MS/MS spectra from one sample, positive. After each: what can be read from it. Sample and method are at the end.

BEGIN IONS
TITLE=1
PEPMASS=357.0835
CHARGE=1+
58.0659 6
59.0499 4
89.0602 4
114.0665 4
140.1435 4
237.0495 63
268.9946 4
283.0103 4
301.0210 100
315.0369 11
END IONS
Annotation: Losses from the precursor: C3H6 to 315.0369, C4H8 to 301.0210. RT = 1.8 min

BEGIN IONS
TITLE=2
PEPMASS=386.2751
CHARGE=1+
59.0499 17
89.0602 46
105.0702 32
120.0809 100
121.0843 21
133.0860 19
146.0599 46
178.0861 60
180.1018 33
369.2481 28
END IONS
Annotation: Composition C17H40NO8+; not identified further. Likely class: Organooxygen compounds. A better scan would help confirm this. (p = 0.93). RT = 1.8 min.
Assigned peaks: 59.0499 = C3H7O+; 89.0602 = C4H9O2+; 105.0702 = C8H9+; 133.0860 = C6H13O3+; 178.0861 = C10H12NO2+; 180.1018 = C10H14NO2+

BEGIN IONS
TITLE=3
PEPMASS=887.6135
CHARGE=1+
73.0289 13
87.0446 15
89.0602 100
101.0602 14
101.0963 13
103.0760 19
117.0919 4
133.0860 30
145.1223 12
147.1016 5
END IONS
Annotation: Fragments with one fitting formula: 147.1016 C7H15O3+, 145.1223 C8H17O2+, 133.0860 C6H13O3+, 103.0760 C5H11O2+, 101.0963 C6H13O+, 101.0602 C5H9O2+, 89.0602 C4H9O2+, 87.0446 C4H7O2+, 73.0289 C3H5O2+. RT = 2.3 min

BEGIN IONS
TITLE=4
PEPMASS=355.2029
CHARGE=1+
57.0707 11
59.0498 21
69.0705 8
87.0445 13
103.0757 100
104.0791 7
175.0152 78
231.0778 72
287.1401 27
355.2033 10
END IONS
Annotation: Losses from the precursor: C5H8 to 287.1401. Fragments with one fitting formula: 103.0757 C5H11O2+, 87.0445 C4H7O2+, 69.0705 C5H9+. RT = 2.9 min

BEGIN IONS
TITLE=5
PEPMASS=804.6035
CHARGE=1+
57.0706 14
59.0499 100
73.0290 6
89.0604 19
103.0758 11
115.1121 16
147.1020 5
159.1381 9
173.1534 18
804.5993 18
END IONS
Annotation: Best ion formula, uncertain: C40H86NO14+. (p = 0.62). RT = 3.0 min.
Assigned peaks: 57.0706 = C4H9+; 59.0499 = C3H7O+; 73.0290 = C3H5O2+; 89.0604 = C4H9O2+; 103.0758 = C5H11O2+; 115.1121 = C7H15O+; 147.1020 = C7H15O3+; 159.1381 = C9H19O2+; 173.1534 = C10H21O2+; 804.5993 = C40H86NO14+ (precursor)

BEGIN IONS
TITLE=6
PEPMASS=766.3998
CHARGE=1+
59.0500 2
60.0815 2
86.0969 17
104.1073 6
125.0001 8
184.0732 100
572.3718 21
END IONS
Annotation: Fragments with one fitting formula: 104.1073 C5H14NO+, 86.0969 C5H12N+. RT = 3.8 min

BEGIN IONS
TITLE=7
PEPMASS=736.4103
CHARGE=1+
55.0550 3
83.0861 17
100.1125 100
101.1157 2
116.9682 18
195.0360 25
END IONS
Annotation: Fragments with one fitting formula: 100.1125 C6H14N+, 83.0861 C6H11+. RT = 4.2 min

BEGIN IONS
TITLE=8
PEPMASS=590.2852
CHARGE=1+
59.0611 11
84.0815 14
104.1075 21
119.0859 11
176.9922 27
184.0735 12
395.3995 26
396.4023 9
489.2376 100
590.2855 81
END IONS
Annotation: Fragments with one fitting formula: 119.0859 C9H11+, 104.1075 C5H14NO+, 84.0815 C5H10N+. RT = 4.3 min

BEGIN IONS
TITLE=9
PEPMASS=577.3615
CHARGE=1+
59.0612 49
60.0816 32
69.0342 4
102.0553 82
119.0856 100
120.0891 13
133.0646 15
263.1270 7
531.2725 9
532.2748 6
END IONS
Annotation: Fragments with one fitting formula: 119.0856 C9H11+, 102.0553 C4H8NO2+. RT = 4.4 min

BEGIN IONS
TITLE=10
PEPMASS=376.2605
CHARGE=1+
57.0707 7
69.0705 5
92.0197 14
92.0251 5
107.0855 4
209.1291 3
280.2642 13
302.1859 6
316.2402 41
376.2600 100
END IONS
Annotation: Losses from the precursor: C2H4O2 to 316.2402. Fragments with one fitting formula: 107.0855 C8H11+, 92.0251 C4H2N3+, 69.0705 C5H9+. RT = 4.6 min

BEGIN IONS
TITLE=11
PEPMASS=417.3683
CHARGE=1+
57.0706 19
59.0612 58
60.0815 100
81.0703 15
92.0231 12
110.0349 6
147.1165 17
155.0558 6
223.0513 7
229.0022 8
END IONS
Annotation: Fragments with one fitting formula: 110.0349 C4H4N3O+, 81.0703 C6H9+. RT = 4.7 min

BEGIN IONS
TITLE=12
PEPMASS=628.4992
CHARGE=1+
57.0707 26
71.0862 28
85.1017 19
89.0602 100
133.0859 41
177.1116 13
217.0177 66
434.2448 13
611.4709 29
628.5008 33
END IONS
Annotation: Likely formula C32H66O10 ([M+NH4]+, ion C32H70NO10+). Likely class: Organooxygen compounds. (p = 0.94). RT = 4.8 min.
Assigned peaks: 57.0707 = C4H9+; 71.0862 = C5H11+; 85.1017 = C6H13+; 89.0602 = C4H9O2+; 133.0859 = C6H13O3+; 628.5008 = C32H70NO10+ (precursor)
Ranked candidates for C32H66O10 [M+NH4]+: CCCCCCCCCCCCCCOCCOCCOCCOCCOCCOCCOCCOCCOCCO 0.30; something else 0.70

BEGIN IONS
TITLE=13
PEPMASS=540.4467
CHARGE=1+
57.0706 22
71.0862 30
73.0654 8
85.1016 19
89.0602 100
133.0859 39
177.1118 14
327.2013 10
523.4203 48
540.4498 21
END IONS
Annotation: Tentatively CCCCCCCCCCCCCCOCCOCCOCCOCCOCCOCCOCCO or a related isomer (C28H58O8, [M+NH4]+). Likely class: Organooxygen compounds. (p = 0.52). RT = 5.0 min.
Assigned peaks: 57.0706 = C4H9+; 71.0862 = C5H11+; 73.0654 = C4H9O+; 85.1016 = C6H13+; 327.2013 = C14H31O8+; 540.4498 = C28H62NO8+ (precursor)
Ranked candidates for C28H58O8 [M+NH4]+: CCCCCCCCCCCCCCOCCOCCOCCOCCOCCOCCOCCO 0.42; something else 0.58

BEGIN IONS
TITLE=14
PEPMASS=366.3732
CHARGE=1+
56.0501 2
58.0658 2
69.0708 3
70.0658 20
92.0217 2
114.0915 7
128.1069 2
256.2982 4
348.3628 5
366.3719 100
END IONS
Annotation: Losses from the precursor: H2O to 348.3628. Fragments with one fitting formula: 114.0915 C6H12NO+, 58.0658 C3H8N+, 56.0501 C3H6N+. RT = 5.2 min

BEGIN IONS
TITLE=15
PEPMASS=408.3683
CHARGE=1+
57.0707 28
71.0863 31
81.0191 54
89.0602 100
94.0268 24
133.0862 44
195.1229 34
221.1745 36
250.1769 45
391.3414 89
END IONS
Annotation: Likely formula C22H46O5 ([M+NH4]+, ion C22H50NO5+). (p = 0.74). RT = 5.3 min.
Assigned peaks: 57.0707 = C4H9+; 71.0863 = C5H11+; 81.0191 = CH5O4+; 195.1229 = C8H19O5+; 221.1745 = C11H25O4+
Ranked candidates for C22H46O5 [M+NH4]+: 2-[2-[2-(2-tetradecoxyethoxy)ethoxy]ethoxy]ethanol, CCCCCCCCCCCCCCOCCOCCOCCOCCO 0.41; something else 0.59

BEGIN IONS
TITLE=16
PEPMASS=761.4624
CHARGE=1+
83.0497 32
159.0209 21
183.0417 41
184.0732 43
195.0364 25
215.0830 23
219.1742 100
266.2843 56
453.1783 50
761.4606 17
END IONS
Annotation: Fragments with one fitting formula: 83.0497 C5H7O+. RT = 5.9 min

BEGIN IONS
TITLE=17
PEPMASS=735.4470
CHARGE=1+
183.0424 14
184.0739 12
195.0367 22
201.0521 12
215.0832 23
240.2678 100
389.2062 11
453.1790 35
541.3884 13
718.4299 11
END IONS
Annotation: Unassigned. RT = 6.2 min

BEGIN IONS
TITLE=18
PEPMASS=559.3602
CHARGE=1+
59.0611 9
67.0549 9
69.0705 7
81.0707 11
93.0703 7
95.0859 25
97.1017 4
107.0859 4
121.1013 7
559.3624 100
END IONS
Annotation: Fragments with one fitting formula: 121.1013 C9H13+, 107.0859 C8H11+, 97.1017 C7H13+, 95.0859 C7H11+, 93.0703 C7H9+, 69.0705 C5H9+, 67.0549 C5H7+. RT = 6.8 min

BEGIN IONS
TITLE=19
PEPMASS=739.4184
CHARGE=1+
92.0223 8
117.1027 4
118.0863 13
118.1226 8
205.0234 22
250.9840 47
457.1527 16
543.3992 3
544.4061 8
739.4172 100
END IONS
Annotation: Fragments with one fitting formula: 118.1226 C6H16NO+, 118.0863 C5H12NO2+, 117.1027 C5H13N2O+. RT = 6.9 min

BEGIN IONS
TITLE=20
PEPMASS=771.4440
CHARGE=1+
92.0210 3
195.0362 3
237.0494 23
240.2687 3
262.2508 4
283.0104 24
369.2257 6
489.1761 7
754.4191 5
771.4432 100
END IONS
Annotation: Losses from the precursor: NH3 to 754.4191. RT = 7.1 min

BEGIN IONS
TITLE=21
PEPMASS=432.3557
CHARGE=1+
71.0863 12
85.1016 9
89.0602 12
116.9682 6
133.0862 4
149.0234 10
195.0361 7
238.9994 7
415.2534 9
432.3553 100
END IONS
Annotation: Fragments with one fitting formula: 149.0234 C8H5O3+, 133.0862 C6H13O3+, 89.0602 C4H9O2+, 85.1016 C6H13+. RT = 7.9 min

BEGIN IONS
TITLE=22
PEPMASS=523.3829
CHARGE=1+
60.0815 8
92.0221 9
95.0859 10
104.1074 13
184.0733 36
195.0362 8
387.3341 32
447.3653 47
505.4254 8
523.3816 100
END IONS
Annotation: Fragments with one fitting formula: 104.1074 C5H14NO+, 95.0859 C7H11+, 60.0815 C3H10N+. RT = 8.0 min

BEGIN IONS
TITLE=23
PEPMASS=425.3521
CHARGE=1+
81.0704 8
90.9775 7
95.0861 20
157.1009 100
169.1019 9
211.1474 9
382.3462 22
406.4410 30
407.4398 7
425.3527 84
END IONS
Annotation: Fragments with one fitting formula: 169.1019 C13H13+, 95.0861 C7H11+, 81.0704 C6H9+. RT = 8.5 min

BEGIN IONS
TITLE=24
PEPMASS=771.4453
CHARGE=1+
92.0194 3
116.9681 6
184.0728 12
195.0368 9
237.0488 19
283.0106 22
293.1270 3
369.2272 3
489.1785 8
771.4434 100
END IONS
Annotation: Unassigned. RT = 8.9 min

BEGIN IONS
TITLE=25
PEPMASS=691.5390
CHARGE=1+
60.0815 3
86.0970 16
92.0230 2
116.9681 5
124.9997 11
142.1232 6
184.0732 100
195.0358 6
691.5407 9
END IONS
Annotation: Likely formula C37H75N2O7P ([M+H]+, ion C37H76N2O7P+). (p = 0.78). RT = 10.0 min.
Assigned peaks: 86.0970 = C5H12N+; 124.9997 = C2H6O4P+; 142.1232 = C8H16NO+; 184.0732 = C5H15NO4P+; 691.5407 = C37H76N2O7P+ (precursor)

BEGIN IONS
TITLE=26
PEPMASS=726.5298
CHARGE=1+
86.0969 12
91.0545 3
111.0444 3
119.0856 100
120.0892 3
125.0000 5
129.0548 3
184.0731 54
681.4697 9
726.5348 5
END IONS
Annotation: Fragments with one fitting formula: 119.0856 C9H11+, 86.0969 C5H12N+. RT = 12.0 min

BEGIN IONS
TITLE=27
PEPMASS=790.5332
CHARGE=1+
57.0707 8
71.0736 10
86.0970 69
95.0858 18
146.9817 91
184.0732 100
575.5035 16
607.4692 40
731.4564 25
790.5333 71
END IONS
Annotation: Fragments with one fitting formula: 95.0858 C7H11+, 86.0970 C5H12N+. RT = 12.4 min

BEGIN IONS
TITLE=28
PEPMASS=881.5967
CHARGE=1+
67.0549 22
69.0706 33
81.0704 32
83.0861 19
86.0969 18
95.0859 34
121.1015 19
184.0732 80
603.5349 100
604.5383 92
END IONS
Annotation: Best ion formula, uncertain: C45H87NO13P+. Likely class: Glycerophospholipids. What was isolated is the M+1 isotope of that ion. (p = 0.90). RT = 13.6 min

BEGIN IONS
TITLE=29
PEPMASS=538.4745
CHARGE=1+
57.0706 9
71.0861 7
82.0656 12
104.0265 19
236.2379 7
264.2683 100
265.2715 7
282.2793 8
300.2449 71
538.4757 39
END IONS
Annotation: Fragments with one fitting formula: 82.0656 C5H8N+, 71.0861 C5H11+. RT = 15.3 min

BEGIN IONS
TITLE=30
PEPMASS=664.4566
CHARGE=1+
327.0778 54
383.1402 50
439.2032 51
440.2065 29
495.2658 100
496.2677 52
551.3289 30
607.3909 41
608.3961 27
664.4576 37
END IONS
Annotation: Composition C42H64O4P+; not identified further. What was isolated is the M+1 isotope of that ion. RT = 15.4 min

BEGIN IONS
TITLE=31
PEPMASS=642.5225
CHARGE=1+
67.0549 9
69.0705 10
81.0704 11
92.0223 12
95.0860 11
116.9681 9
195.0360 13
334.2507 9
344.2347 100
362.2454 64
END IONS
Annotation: Fragments with one fitting formula: 95.0860 C7H11+, 81.0704 C6H9+, 69.0705 C5H9+, 67.0549 C5H7+. Ranked ion formulas (unconfirmed): C37H73NO5P+ (score 0.19, explains 72%). RT = 16.0 min

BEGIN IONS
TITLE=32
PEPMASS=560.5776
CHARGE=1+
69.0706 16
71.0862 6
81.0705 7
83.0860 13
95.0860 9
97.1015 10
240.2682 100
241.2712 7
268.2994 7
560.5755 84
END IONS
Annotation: Fragments with one fitting formula: 97.1015 C7H13+, 95.0860 C7H11+, 83.0860 C6H11+, 81.0705 C6H9+, 71.0862 C5H11+, 69.0706 C5H9+. RT = 16.2 min

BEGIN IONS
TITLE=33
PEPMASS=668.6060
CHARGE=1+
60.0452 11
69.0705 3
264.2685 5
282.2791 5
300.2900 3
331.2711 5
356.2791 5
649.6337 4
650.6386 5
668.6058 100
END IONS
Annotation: Fragments with one fitting formula: 69.0705 C5H9+. RT = 16.3 min

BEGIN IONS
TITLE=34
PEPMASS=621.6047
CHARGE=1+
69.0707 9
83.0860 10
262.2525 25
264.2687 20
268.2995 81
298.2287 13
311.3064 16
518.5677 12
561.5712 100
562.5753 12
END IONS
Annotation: Fragments with one fitting formula: 83.0860 C6H11+. RT = 16.5 min

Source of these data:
Species: Homo sapiens
Instrument: Q-Exactive MS
Study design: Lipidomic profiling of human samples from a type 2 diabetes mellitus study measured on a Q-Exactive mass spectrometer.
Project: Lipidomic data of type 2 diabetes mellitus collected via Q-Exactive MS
Tags: metabolomics
Repository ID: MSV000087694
